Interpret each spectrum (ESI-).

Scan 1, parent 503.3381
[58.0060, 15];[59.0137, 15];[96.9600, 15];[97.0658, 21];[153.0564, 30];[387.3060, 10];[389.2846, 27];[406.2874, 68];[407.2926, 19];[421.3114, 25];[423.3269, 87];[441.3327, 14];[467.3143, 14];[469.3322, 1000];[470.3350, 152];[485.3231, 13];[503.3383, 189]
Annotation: Ion formula C30H47O6-; adduct and structure open. CE 27.5.

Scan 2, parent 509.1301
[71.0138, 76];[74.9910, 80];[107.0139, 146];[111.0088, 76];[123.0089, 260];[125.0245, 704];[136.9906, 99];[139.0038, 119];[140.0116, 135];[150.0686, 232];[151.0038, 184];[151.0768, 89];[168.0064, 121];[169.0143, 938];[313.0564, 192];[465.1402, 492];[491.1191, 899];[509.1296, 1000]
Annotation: Tentatively COc1cc(C2OC3C(OC2CO)OC(COC(=O)c2cc(O)c(O)c(O)c2)C(O)C3O)ccc1O or a related isomer (C23H26O13, [M-H]-). Estimated probability 0.51. CE 27.5.
Annotated peaks: 509.1296 C23H25O13- precursor; 491.1191 C23H23O12-; 465.1402 C22H25O11-; 313.0564 C13H13O9-; 169.0143 C7H5O5-; 168.0064 C7H4O5-•; 151.0768 C9H11O2-; 150.0686 C9H10O2-•; 140.0116 C6H4O4-•; 125.0245 C6H5O3-; 111.0088 C5H3O3-; 71.0138 C3H3O2-
Ranked candidates for C23H26O13 [M-H]-: COc1cc(C2OC3C(OC2CO)OC(COC(=O)c2cc(O)c(O)c(O)c2)C(O)C3O)ccc1O, p=0.32; COc1cc(C2OC3C(OC2COC(=O)c2cc(O)c(O)c(O)c2)OC(CO)C(O)C3O)ccc1O, p=0.06; none of these, p=0.62

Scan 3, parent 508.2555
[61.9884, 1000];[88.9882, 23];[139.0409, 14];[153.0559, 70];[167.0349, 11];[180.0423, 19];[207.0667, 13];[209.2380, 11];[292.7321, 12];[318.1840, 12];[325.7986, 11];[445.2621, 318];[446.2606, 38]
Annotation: Ion formula probably C26H38NO9-. Estimated probability 0.50. CE 27.5.
Annotated peaks: 153.0559 C8H9O3-

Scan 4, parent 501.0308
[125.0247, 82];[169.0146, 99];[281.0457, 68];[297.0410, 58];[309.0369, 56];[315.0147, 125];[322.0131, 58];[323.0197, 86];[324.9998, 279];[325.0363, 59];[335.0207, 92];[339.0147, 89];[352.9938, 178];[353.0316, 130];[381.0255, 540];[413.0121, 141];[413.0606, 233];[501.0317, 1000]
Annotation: Ion formula probably C22H13O14-. Estimated probability 0.55. CE 27.5.
Annotated peaks: 501.0317 C22H13O14- precursor; 325.0363 C17H9O7-; 297.0410 C16H9O6-; 281.0457 C16H9O5-; 169.0146 C7H5O5-; 125.0247 C6H5O3-

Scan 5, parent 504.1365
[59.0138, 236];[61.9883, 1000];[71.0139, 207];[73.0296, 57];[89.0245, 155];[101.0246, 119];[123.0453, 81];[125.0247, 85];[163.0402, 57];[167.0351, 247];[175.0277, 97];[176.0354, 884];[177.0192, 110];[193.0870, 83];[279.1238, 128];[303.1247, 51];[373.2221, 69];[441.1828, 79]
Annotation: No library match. Candidate ion formulas, none certain: C20H26NO14- (93% of fragment height). If C20H26NO14-: fragment formulas: 303.1247 C17H19O5-, 279.1238 C15H19O5-, 193.0870 C11H13O3-, 177.0192 C9H5O4-, 176.0354 C9H6NO3-, 167.0351 C8H7O4-, 163.0402 C9H7O3-, 125.0247 C6H5O3-, 123.0453 C7H7O2-, 101.0246 C4H5O3-, 89.0245 C3H5O3-, 73.0296 C3H5O2-, 71.0139 C3H3O2-, 59.0138 C2H3O2-. CE 27.5.

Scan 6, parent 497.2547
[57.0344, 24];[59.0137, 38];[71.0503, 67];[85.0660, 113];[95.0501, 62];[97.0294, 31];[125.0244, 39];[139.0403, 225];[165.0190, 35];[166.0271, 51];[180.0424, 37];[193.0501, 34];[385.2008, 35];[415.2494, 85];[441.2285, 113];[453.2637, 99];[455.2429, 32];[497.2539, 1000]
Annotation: Ion C29H37O7-, likely [M-H]- of C29H38O7; structure open. Estimated probability 0.75. CE 27.5.
Annotated peaks: 497.2539 C29H37O7- precursor; 441.2285 C26H33O6-; 415.2494 C25H35O5-; 193.0501 C10H9O4-; 180.0424 C9H8O4-•; 166.0271 C8H6O4-•; 165.0190 C8H5O4-; 139.0403 C7H7O3-; 125.0244 C6H5O3-; 97.0294 C5H5O2-; 95.0501 C6H7O-; 85.0660 C5H9O-; 71.0503 C4H7O-; 59.0137 C2H3O2-; 57.0344 C3H5O-

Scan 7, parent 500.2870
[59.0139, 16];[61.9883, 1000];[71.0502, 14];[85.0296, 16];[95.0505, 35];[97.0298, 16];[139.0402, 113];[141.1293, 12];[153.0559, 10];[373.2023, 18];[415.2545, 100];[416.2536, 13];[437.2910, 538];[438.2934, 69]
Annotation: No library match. Candidate ion formulas, none certain: C25H42NO9- (79% of fragment height). Small ions: 139.0402 C7H7O3-. CE 27.5.

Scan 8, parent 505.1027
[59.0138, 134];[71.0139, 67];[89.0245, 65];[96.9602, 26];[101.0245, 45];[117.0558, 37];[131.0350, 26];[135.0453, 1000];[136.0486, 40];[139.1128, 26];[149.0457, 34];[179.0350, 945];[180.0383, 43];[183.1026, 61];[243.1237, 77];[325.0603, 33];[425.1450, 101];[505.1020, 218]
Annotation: Ion formula probably C20H25O13S-. Estimated probability 0.60. CE 27.5.
Annotated peaks: 505.1020 C20H25O13S- precursor; 425.1450 C20H25O10-; 243.1237 C12H19O5-; 183.1026 C10H15O3-; 179.0350 C9H7O4-; 135.0453 C8H7O2-; 101.0245 C4H5O3-; 89.0245 C3H5O3-; 71.0139 C3H3O2-; 59.0138 C2H3O2-

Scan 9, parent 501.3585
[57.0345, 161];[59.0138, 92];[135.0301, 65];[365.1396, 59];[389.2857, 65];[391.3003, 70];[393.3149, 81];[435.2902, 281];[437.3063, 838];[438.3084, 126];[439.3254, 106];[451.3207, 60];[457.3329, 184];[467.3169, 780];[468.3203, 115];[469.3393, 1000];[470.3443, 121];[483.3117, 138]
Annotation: Ion formula C31H49O5-; adduct and structure open. Class: Prenol lipids. Estimated probability 0.99. CE 27.5.
Annotated peaks: 467.3169 C30H43O4-; 457.3329 C29H45O4-; 437.3063 C29H41O3-; 435.2902 C29H39O3-; 391.3003 C28H39O-; 389.2857 C28H37O-; 135.0301 C4H7O5-; 59.0138 C2H3O2-; 57.0345 C3H5O-

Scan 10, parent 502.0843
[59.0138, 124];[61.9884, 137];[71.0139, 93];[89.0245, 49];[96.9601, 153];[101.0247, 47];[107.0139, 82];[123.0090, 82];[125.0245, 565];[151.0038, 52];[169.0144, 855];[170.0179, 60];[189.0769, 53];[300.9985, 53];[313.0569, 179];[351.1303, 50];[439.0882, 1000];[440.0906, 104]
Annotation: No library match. No formula scored well. Small ions: 125.0245 C6H5O3-, 71.0139 C3H3O2-, 59.0138 C2H3O2-. CE 27.5.

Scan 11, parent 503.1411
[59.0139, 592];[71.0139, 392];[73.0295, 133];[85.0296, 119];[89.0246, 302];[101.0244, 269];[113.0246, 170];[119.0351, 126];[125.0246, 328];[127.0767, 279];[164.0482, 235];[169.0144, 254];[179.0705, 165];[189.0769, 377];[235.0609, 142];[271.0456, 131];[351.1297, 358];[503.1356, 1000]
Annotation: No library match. No formula scored well. Small ions: 127.0767 C7H11O2-, 125.0246 C6H5O3-, 119.0351 C4H7O4-, 113.0246 C5H5O3-, 101.0244 C4H5O3-, 89.0246 C3H5O3-, 85.0296 C4H5O2-, 73.0295 C3H5O2-, 71.0139 C3H3O2-, 59.0139 C2H3O2-. CE 27.5.

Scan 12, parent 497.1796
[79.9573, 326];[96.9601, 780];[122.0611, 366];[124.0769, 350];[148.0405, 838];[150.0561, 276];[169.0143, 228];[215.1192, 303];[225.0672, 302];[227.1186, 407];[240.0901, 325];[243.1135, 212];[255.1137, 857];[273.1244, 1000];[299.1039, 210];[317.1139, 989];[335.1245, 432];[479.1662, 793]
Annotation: Ion C22H29N2O11-, likely [M-H]- of C22H30N2O11; structure open. Estimated probability 0.80. CE 27.5.
Annotated peaks: 335.1245 C16H19N2O6-; 317.1139 C16H17N2O5-; 299.1039 C16H15N2O4-; 273.1244 C15H17N2O3-; 255.1137 C15H15N2O2-; 243.1135 C14H15N2O2-; 240.0901 C14H12N2O2-•; 227.1186 C14H15N2O-; 225.0672 C13H9N2O2-; 215.1192 C13H15N2O-; 169.0143 C7H5O5-; 150.0561 C8H8NO2-; 148.0405 C8H6NO2-; 124.0769 C7H10NO-; 122.0611 C7H8NO-

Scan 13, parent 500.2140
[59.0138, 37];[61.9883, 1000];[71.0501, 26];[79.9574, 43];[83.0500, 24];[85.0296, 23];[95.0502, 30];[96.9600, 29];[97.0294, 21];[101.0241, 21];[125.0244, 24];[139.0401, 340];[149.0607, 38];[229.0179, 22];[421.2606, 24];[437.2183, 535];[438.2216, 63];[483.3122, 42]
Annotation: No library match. Candidate ion formulas, none certain: C23H34NO11- (78% of fragment height). Small ions: 139.0401 C7H7O3-. CE 27.5.

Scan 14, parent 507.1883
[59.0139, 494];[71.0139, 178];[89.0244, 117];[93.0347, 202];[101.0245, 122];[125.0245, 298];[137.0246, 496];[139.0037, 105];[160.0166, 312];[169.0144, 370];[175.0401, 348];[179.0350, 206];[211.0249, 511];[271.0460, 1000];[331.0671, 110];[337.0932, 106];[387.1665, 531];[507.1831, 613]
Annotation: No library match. Candidate ion formulas, none certain: C25H31O11- (100% of fragment height). The first would be C25H32O11 as [M-H]-. If C25H31O11-: fragment formulas: 387.1665 C18H27O9-, 337.0932 C16H17O8-, 331.0671 C13H15O10-, 271.0460 C11H11O8-, 211.0249 C9H7O6-, 179.0350 C9H7O4-, 175.0401 C10H7O3-, 169.0144 C7H5O5-, 137.0246 C7H5O3-, 125.0245 C6H5O3-, 101.0245 C4H5O3-, 93.0347 C6H5O-, 89.0244 C3H5O3-, 71.0139 C3H3O2-, 59.0139 C2H3O2-. CE 27.5.

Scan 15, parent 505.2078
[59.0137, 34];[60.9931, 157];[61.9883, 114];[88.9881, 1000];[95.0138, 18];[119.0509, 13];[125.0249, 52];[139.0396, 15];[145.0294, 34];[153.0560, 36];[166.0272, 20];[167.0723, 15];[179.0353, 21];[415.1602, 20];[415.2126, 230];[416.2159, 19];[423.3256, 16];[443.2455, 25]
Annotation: Ion formula probably C26H33O10-. Estimated probability 0.84. CE 27.5.
Annotated peaks: 415.2126 C24H31O6-; 125.0249 C6H5O3-; 88.9881 C2HO4-; 60.9931 CHO3-

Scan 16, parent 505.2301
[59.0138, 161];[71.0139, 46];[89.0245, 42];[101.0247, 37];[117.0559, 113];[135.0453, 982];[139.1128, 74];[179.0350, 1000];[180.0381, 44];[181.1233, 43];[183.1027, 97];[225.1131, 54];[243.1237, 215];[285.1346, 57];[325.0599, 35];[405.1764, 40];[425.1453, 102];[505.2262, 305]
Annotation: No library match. Candidate ion formulas, none certain: C23H37O12- (89% of fragment height). If C23H37O12-: fragments: 425.1453 C20H25O10-, 405.1764 C18H29O10-, 285.1346 C14H21O6-, 243.1237 C12H19O5-, 225.1131 C12H17O4-, 183.1027 C10H15O3-, 181.1233 C11H17O2-, 179.0350 C9H7O4-, 139.1128 C9H15O-, 135.0453 C8H7O2-, 117.0559 C5H9O3-, 89.0245 C3H5O3-, 71.0139 C3H3O2-, 59.0138 C2H3O2-. CE 27.5.

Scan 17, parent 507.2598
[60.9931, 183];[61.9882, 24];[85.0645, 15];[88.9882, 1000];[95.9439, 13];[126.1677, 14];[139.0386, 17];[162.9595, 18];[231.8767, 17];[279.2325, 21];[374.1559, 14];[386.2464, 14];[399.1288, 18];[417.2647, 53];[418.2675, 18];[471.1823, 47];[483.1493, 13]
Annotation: Ion formula probably C27H39O9-. Estimated probability 0.70. CE 27.5.
Annotated peaks: 417.2647 C25H37O5-; 88.9882 C2HO4-; 60.9931 CHO3-

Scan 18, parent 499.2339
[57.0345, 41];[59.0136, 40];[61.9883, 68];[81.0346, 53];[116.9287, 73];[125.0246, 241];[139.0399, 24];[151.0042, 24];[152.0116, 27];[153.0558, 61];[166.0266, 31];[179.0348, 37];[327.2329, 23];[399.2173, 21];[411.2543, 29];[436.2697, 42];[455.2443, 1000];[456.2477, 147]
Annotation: Ion formula probably C28H35O8-. Estimated probability 0.70. CE 27.5.
Annotated peaks: 455.2443 C27H35O6-; 153.0558 C8H9O3-; 125.0246 C6H5O3-; 81.0346 C5H5O-; 59.0136 C2H3O2-; 57.0345 C3H5O-

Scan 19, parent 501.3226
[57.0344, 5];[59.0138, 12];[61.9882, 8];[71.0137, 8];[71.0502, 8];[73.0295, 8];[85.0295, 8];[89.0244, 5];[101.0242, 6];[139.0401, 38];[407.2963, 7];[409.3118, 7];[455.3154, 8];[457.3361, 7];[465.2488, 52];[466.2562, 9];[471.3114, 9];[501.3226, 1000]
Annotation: Ion formula probably C30H45O6-. Estimated probability 0.84. CE 27.5.
Annotated peaks: 501.3226 C30H45O6- precursor; 471.3114 C29H43O5-; 409.3118 C28H41O2-; 407.2963 C28H39O2-; 139.0401 C7H7O3-; 101.0242 C4H5O3-; 89.0244 C3H5O3-; 85.0295 C4H5O2-; 73.0295 C3H5O2-; 71.0502 C4H7O-; 71.0137 C3H3O2-; 59.0138 C2H3O2-; 57.0344 C3H5O-

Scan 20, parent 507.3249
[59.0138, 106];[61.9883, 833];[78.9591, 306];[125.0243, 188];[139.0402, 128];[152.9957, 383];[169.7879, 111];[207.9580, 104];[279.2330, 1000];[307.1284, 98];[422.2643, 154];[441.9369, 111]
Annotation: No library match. No formula scored well. Small ions: 139.0402 C7H7O3-, 125.0243 C6H5O3-, 59.0138 C2H3O2-. CE 27.5.

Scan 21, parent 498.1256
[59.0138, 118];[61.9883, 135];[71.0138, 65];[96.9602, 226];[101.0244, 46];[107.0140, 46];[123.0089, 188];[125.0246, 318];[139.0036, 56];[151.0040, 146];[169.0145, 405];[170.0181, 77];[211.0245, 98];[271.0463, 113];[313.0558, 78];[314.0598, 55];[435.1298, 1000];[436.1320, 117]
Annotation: Ion formula probably C21H24NO13-. Estimated probability 0.63. CE 27.5.
Annotated peaks: 271.0463 C11H11O8-; 211.0245 C9H7O6-; 169.0145 C7H5O5-; 125.0246 C6H5O3-; 101.0244 C4H5O3-; 71.0138 C3H3O2-; 59.0138 C2H3O2-

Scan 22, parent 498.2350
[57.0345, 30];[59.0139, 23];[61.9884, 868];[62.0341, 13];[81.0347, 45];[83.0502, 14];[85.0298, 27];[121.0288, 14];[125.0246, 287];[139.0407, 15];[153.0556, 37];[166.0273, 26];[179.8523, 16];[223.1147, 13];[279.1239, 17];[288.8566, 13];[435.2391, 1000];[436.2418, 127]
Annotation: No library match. Candidate ion formulas, none certain: C24H36NO10- (79% of fragment height). If C24H36NO10-: assigned ions: 125.0246 C6H5O3-, 81.0347 C5H5O-. CE 27.5.

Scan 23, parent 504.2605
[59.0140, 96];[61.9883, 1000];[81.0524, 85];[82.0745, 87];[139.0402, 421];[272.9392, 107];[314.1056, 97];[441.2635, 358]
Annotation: Ion formula probably C27H38NO8-. Estimated probability 0.68. CE 27.5.
Annotated peaks: 139.0402 C7H7O3-; 59.0140 C2H3O2-

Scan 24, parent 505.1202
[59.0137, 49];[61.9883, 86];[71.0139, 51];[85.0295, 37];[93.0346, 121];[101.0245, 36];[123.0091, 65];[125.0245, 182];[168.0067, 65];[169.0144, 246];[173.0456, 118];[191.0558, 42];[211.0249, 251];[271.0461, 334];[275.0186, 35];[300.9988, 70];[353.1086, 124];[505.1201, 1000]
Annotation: Ion formula probably C20H25O15-. Estimated probability 0.85. CE 27.5.
Annotated peaks: 505.1201 C20H25O15- precursor; 353.1086 C13H21O11-; 271.0461 C11H11O8-; 211.0249 C9H7O6-; 191.0558 C7H11O6-; 173.0456 C7H9O5-; 169.0144 C7H5O5-; 168.0067 C7H4O5-•; 125.0245 C6H5O3-; 101.0245 C4H5O3-; 93.0346 C6H5O-; 85.0295 C4H5O2-; 71.0139 C3H3O2-; 59.0137 C2H3O2-

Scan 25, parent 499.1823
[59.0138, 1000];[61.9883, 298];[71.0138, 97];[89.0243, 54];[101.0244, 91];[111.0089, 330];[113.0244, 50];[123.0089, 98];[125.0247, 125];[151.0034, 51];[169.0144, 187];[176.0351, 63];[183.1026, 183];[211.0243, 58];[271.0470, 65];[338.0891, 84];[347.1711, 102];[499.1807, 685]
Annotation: Ion formula probably C23H31O12-. Estimated probability 0.82. CE 27.5.
Annotated peaks: 499.1807 C23H31O12- precursor; 347.1711 C16H27O8-; 271.0470 C11H11O8-; 211.0243 C9H7O6-; 183.1026 C10H15O3-; 169.0144 C7H5O5-; 125.0247 C6H5O3-; 113.0244 C5H5O3-; 111.0089 C5H3O3-; 101.0244 C4H5O3-; 89.0243 C3H5O3-; 71.0138 C3H3O2-; 59.0138 C2H3O2-

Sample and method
Organism listed for the study: Syzygium hancei
Mass spectrometer: Q Exactive
Study: Reference metabolome of Syzygium hancei, several tissues, redundant spectra removed
